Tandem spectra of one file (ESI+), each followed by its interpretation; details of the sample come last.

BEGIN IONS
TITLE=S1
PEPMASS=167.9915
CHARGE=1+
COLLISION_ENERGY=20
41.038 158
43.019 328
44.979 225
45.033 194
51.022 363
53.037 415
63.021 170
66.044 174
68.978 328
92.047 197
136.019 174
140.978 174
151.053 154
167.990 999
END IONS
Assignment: Small ions: 43.019 C2H3O+. tR 10.6 min.

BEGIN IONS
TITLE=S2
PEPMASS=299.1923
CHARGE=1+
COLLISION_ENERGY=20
45.033 515 C2H5O+
55.053 999 C4H7+
57.070 250 C4H9+
69.069 260 C5H9+
71.083 312 C5H11+
84.043 416 C4H6NO+
121.068 255
129.071 239 C10H9+ (C5H18N2O4 lost)
130.048 958 C5H8NO3+ (C10H19NO lost)
170.150 364
199.037 239
220.141 297
280.165 291
282.166 453 C15H24NO4+ (NH3 lost)
END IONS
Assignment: Ion formula C15H27N2O4+; adduct and structure open. This scan alone may not settle the call. Confidence 0.91. The spectrum may be mixed. tR 10.6 min.

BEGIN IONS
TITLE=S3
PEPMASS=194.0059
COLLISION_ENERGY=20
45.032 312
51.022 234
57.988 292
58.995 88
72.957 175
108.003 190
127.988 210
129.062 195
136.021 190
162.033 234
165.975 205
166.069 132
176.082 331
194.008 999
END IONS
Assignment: Tentative composition C9H8NS2+. This ion alone may not settle the call. tR 10.6 min.

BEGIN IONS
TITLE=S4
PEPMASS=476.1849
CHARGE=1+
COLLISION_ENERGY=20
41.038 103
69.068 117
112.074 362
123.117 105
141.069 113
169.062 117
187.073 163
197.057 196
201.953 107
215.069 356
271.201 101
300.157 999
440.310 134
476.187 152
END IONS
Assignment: Losses from the precursor: C6H8O6 to 300.157. Small ions: 69.068 C5H9+, 41.038 C3H5+. tR 10.6 min.

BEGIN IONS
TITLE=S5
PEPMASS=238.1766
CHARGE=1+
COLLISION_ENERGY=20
45.033 999 C2H5O+ (C12H19NO lost)
46.031 111
46.058 167
55.055 256 C4H7+ (C10H17NO2 lost)
57.032 178 C3H5O+ (C11H19NO lost)
58.073 368
68.964 149
69.068 423 C5H9+ (C9H15NO2 lost)
96.086 171
119.086 193 C9H11+ (C5H13NO2 lost)
131.975 33
135.078 264 C9H11O+ (C5H13NO lost)
152.910 33
163.073 160
END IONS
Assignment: Tentative composition C14H24NO2+. This scan alone may not settle the call. Confidence 0.81. tR 10.6 min.
Chance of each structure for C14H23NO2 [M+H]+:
  Piroctone, Cc1cc(CC(C)CC(C)(C)C)n(O)c(=O)c1 (0.13)
  none of these (0.87)

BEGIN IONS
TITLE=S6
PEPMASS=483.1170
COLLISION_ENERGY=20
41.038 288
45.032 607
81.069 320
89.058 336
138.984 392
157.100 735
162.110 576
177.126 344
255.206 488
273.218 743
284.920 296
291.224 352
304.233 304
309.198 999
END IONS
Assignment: Tentative composition C20H28KO11+. This ion alone may not settle the call. Some main peaks are unassigned, so the spectrum may be mixed. tR 10.7 min.

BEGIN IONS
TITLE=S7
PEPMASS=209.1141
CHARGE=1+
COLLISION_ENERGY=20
41.038 531 C3H5+ (C9H12O3 lost)
43.018 98 C2H3O+ (C10H14O2 lost)
55.053 223 C4H7+ (C8H10O3 lost)
57.069 999 C4H9+ (C8H8O3 lost)
58.072 133
65.038 70 C5H5+ (C7H12O3 lost)
71.084 94 C5H11+ (C7H6O3 lost)
77.038 69 C6H5+ (C6H12O3 lost)
121.026 176
135.042 399 C8H7O2+ (C4H10O lost)
136.045 92
139.037 349 C7H7O3+ (C5H10 lost)
153.051 290
209.115 499 precursor
END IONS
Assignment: Likely formula C12H16O3 ([M+H]+, ion C12H17O3+). Confidence 0.72. tR 10.7 min.

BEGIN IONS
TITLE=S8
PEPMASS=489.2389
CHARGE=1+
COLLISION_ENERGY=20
69.067 34
114.064 33
162.998 54 C6H4NaO4+
169.064 39 C12H9O+
199.019 424
200.023 52
217.029 33
229.084 67
313.099 34
313.210 588 C19H30NaO2+ (C6H8O6 lost)
314.168 67
314.213 57
331.218 122
489.239 999 precursor
END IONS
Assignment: Likely Androsterone glucuronide, CC12CCC3C(CCC4CC(OC5OC(C(=O)O)C(O)C(O)C5O)CCC43C)C1CCC2=O or a close isomer (C25H38O8, [M+Na]+). Confidence 0.84. tR 10.7 min.
Chance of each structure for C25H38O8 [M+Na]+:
  Androsterone glucuronide, CC12CCC3C(CCC4CC(OC5OC(C(=O)O)C(O)C(O)C5O)CCC43C)C1CCC2=O (0.84)
  5alpha-dihydrotestosterone 17-O-(beta-glucuronate), CC12CCC(=O)CC1CCC1C2CCC2(C)C(OC3OC(C(=O)O)C(O)C(O)C3O)CCC12 (0.05)
  none of these (0.11)

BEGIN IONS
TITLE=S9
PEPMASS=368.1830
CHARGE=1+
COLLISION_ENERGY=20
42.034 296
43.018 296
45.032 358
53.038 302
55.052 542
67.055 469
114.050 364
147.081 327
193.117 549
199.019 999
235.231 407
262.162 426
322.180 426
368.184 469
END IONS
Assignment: Losses from the precursor: CH2O2 to 322.180. Small ions: 67.055 C5H7+, 55.052 C4H7+, 45.032 C2H5O+, 43.018 C2H3O+, 42.034 C2H4N+. Ranked ion formulas (unconfirmed): C14H30N3O6S+ (score 0.14, explains 86%). tR 10.7 min.

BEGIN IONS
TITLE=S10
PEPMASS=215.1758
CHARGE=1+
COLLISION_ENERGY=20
41.039 477 C3H5+ (C13H18 lost)
45.033 469
53.037 566 C4H5+ (C12H18 lost)
55.054 999 C4H7+ (C12H16 lost)
57.069 902 C4H9+ (C12H14 lost)
65.037 548 C5H5+ (C11H18 lost)
67.053 460 C5H7+ (C11H16 lost)
103.051 442
115.053 804 C9H7+ (C7H16 lost)
119.085 424 C9H11+ (C7H12 lost)
129.080 424
135.012 442
147.114 637 C11H15+ (C5H8 lost)
186.134 495
END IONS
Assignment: Tentative composition C16H23+. May be an in-source fragment. Confidence 0.79. tR 10.7 min.

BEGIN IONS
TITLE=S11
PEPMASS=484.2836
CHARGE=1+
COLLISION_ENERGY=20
45.033 115 C2H5O+
133.101 129 C10H13+
141.016 126 C6H5O4+
145.100 132 C11H13+
147.114 152
173.129 149
199.146 179 C15H19+
215.177 95 C16H23+
255.207 999 C19H27+
256.211 242
273.217 863 C19H29O+
274.220 114
291.227 226
431.238 190 C25H35O6+ (2 H2O + NH3 lost)
END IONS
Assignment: Likely Androsterone glucuronide, CC12CCC3C(CCC4CC(OC5OC(C(=O)O)C(O)C(O)C5O)CCC43C)C1CCC2=O or a close isomer (C25H38O8, [M+NH4]+). Confidence 0.74. tR 10.7 min.
Chance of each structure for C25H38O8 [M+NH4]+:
  Androsterone glucuronide, CC12CCC3C(CCC4CC(OC5OC(C(=O)O)C(O)C(O)C5O)CCC43C)C1CCC2=O (0.74)
  5alpha-dihydrotestosterone 17-O-(beta-glucuronate), CC12CCC(=O)CC1CCC1C2CCC2(C)C(OC3OC(C(=O)O)C(O)C(O)C3O)CCC12 (0.05)
  none of these (0.21)

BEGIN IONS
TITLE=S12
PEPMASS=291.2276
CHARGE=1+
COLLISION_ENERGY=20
55.053 341 C4H7+
67.053 203 C5H7+
81.068 273 C6H9+
105.068 326 C8H9+ (C11H22O2 lost)
117.069 260 C9H9+ (C10H22O2 lost)
131.083 180 C10H11+ (C9H20O2 lost)
143.081 248
145.098 207
147.114 271
160.117 245
199.146 402
215.177 999 C16H23+ (C3H8O2 lost)
216.179 349
255.207 969 C19H27+ (2 H2O lost)
END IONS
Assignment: Tentative composition C19H31O2+. Confidence 0.87. tR 10.7 min.
Chance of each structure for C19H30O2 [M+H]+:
  androst-5-en-3beta,17beta-diol, CC12CCC(O)CC1=CCC1C2CCC2(C)C(O)CCC12 (0.10)
  3-Hydroxyandrostan-16-one, CC12CCC3C(CCC4CC(O)CCC43C)C1CC(=O)C2 (0.08)
  CC12CCC(=O)C1CCC1C2CCC2(C)C(O)CCC12C (0.06)
  Androsterone, CC12CCC3C(CCC4CC(O)CCC43C)C1CCC2=O (0.04)
  Dihydrotestosterone, CC12CCC3C(CCC4CC(=O)CCC43C)C1CCC2O (0.04)
  none of these (0.68)

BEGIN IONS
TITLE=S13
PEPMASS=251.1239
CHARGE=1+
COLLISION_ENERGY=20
41.038 166 C3H5+
43.017 81 C2H3O+
55.053 41 C4H7+ (C10H12O4 lost)
57.069 76 C4H9+ (C10H10O4 lost)
65.038 65 C5H5+ (C9H14O4 lost)
135.042 108 C8H7O2+ (C6H12O2 lost)
139.037 106 C7H7O3+ (C7H12O lost)
153.053 161 C8H9O3+ (C6H10O lost)
209.114 999 C12H17O3+ (C2H2O lost)
210.118 127
END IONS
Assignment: Likely formula C14H18O4 ([M+H]+, ion C14H19O4+). This scan alone may not settle the call. Confidence 0.73. tR 10.7 min.

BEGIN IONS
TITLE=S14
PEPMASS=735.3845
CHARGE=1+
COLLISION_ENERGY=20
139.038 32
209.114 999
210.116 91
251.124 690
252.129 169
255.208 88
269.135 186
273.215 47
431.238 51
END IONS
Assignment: No confident match or formula. tR 10.7 min.

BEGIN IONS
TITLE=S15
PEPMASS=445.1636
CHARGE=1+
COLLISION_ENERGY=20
57.069 56 C4H9+
81.068 67 C6H9+
121.099 38
139.039 32
153.051 33
209.114 999 C12H17O3+
210.118 169
251.125 445 C14H19O4+ (C6H10O7 lost)
252.126 148
263.078 35
END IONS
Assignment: Likely formula C20H28O11 ([M+H]+, ion C20H29O11+). This scan alone may not settle the call. Confidence 0.84. tR 10.8 min.
Chance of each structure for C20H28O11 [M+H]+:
  CCCCCc1oc(CCC(=O)OC2OC(C(=O)O)C(O)C(O)C2O)c(C(=O)O)c1C (in silico) (0.10)
  none of these (0.90)

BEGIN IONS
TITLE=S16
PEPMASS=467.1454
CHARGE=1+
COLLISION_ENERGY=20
117.068 31
145.099 48
148.118 43
159.115 56
173.131 69
199.145 85
215.177 82
255.208 328
256.211 56
273.218 199
274.220 31
291.116 999 C14H20NaO5+ (C6H8O6 lost)
292.120 138
467.147 142 precursor
END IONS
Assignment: Likely formula C20H28O11 ([M+Na]+, ion C20H28NaO11+). Confidence 0.85. tR 10.8 min.
Chance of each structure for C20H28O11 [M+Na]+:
  CC12CCC(C(=O)OC3OC(C(=O)O)C(O)C(O)C3O)C(CCC(=O)O)C1CCC2=O (0.16)
  none of these (0.84)

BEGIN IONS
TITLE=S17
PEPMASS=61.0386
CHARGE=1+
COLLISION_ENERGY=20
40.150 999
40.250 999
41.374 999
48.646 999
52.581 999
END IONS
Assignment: Tentative composition CH5N2O+. This scan alone may not settle the call. Some main peaks are unassigned, so the spectrum may be mixed. tR 10.8 min.

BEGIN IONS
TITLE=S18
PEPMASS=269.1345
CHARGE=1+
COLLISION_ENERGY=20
41.038 66 C3H5+
43.017 44 C2H3O+
55.054 63 C4H7+
57.069 39
65.038 57 C5H5+
135.041 91
153.053 95 C8H9O3+ (C6H12O2 lost)
209.114 999 C12H17O3+ (C2H4O2 lost)
210.118 127
END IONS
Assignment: Tentative composition C14H21O5+. Confidence 0.61. tR 10.8 min.
Chance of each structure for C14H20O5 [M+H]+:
  CCCCCc1oc(CCC(=O)O)c(C(=O)O)c1C (0.48)
  none of these (0.52)

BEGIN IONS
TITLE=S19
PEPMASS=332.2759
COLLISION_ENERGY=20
43.018 999 C2H3O+
57.070 111 C4H9+
77.943 136
97.099 185 C7H13+
100.970 144
114.089 156
129.068 164 C10H9+
130.048 222 C5H8NO3+
143.080 123
151.071 234
237.144 53
254.244 95 C16H32NO+ (C2H6O3 lost)
275.204 181
313.168 107
END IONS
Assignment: Tentative composition C18H38NO4+. This scan alone may not settle the call. Confidence 0.80. tR 10.8 min.

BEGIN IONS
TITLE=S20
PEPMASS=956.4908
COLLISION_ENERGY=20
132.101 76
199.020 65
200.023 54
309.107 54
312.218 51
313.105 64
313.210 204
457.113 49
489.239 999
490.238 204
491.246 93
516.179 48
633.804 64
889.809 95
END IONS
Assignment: Ion formula C50H76NaO16+; adduct and structure open. The selected precursor is its M+1 isotope peak. Confidence 0.92. tR 10.8 min.

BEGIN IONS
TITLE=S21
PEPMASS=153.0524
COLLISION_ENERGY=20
43.018 572 C2H3O+ (C6H6O2 lost)
65.039 999 C5H5+ (C3H4O3 lost)
77.040 645
91.069 82
99.894 82
135.043 345 C8H7O2+ (H2O lost)
END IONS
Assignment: Tentative composition C8H9O3+. Confidence 0.65. tR 10.8 min.

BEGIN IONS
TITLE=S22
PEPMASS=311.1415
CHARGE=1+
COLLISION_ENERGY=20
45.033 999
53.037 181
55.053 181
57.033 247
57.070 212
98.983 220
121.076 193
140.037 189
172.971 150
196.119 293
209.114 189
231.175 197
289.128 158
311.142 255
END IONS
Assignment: Losses from the precursor: HPO3 to 231.175. Small ions: 57.070 C4H9+, 57.033 C3H5O+, 55.053 C4H7+, 45.033 C2H5O+. tR 10.8 min.

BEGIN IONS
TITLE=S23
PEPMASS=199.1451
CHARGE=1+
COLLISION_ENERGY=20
41.038 999 C3H5+ (C12H14 lost)
43.054 432 C3H7+ (C12H12 lost)
55.053 432 C4H7+ (C11H12 lost)
67.054 577 C5H7+ (C10H12 lost)
82.966 86
115.053 365 C9H7+ (C6H12 lost)
128.057 413
141.069 432 C11H9+ (C4H10 lost)
142.075 365
155.086 423 C12H11+ (C3H8 lost)
157.097 442
168.078 490
171.114 701 C13H15+ (C2H4 lost)
199.145 279 precursor
END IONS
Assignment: Ion formula C15H19+; adduct and structure open. This scan alone may not settle the call. Confidence 0.96. tR 10.8 min.

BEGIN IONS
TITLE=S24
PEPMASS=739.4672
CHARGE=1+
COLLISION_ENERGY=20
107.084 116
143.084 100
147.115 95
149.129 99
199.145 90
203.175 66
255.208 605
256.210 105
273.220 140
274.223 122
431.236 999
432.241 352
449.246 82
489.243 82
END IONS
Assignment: Ranked ion formulas (unconfirmed): C39H67N2O11+ (score 0.67, explains 93%). Top candidate: [M+H]+ of C39H66N2O11. If C39H67N2O11+: main product ions: 489.243 C22H37N2O10+, 273.220 C19H29O+, 203.175 C10H23N2O2+, 199.145 C10H19N2O2+, 149.129 C6H17N2O2+, 147.115 C11H15+, 143.084 C11H11+, 107.084 C8H11+. tR 10.8 min.

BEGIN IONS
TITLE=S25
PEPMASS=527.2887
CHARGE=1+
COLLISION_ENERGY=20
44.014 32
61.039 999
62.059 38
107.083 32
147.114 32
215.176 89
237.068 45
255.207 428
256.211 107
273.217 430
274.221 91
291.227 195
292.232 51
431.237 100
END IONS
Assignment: Ranked ion formulas (unconfirmed): C26H43N2O9+ (score 0.11, explains 94%). tR 10.8 min.

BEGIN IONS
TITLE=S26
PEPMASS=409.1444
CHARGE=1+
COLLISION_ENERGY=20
41.038 204 C3H5+
43.053 230 C3H7+
45.033 343 C2H5O+
55.054 239 C4H7+
137.133 339 C10H17+
141.018 221 C6H5O4+
150.132 243
209.115 999 C12H17O3+
211.144 287
215.081 256
251.131 230
265.135 226
312.076 256
367.135 365 C18H23O8+ (C2H2O lost)
END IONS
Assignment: Tentative composition C20H25O9+. This ion alone may not settle the call. Confidence 0.63. tR 10.9 min.

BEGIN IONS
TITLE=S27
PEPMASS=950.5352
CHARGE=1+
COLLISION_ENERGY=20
142.021 87
151.108 103
159.028 123 C6H7O5+
255.207 322 C19H27+
256.211 88
273.217 999 C19H29O+
274.221 206
291.227 416 C19H31O2+
292.231 196
431.235 172 C32H31O+
432.232 96
449.247 200
484.283 715
485.286 216
END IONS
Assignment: Likely formula C25H38O8 ([2M+NH4]+, ion C50H80NO16+). This ion alone may not settle the call. Confidence 0.80. tR 10.9 min.

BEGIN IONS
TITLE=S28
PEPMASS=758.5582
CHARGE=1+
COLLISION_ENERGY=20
124.998 36
184.071 999 C5H15NO4P+
185.075 45
255.206 41 C19H27+
273.217 50 C19H29O+
431.235 34
449.248 30
758.559 390 precursor
END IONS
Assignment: A weak lead: PC 34:2, C42H80NO8P, [M+H]+. Confidence 0.53. tR 10.9 min.

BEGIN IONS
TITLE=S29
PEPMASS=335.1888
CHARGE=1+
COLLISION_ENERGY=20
43.017 682 C2H3O+
54.042 304
55.054 257 C4H7+
95.083 338
115.035 351 C3H8NaO3+
121.062 297 C6H10NaO+
122.026 419
132.099 277 C6H14NO2+
173.093 351
235.089 338
261.147 304
261.181 324
317.170 250
335.190 999 precursor
END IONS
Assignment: Tentative composition C16H28N2NaO4+. This ion alone may not settle the call. Confidence 0.68. tR 10.9 min.

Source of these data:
Species: Homo sapiens
MS platform: Bruker TIMS tof MS
Preparation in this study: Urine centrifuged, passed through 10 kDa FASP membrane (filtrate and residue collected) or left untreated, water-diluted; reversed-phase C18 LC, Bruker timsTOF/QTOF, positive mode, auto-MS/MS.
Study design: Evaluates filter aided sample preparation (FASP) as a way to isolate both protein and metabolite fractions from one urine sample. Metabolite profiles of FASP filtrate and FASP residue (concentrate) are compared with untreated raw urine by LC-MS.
Extract: FASP filtrate
Material: urine
This injection: factor: Metabolite peak Area; chromatography: Reversed phase; Bruker Intensity Solo 1.8 C18-2 (2.1 × 100 mm 1.8 μm 90 Å)
Dataset: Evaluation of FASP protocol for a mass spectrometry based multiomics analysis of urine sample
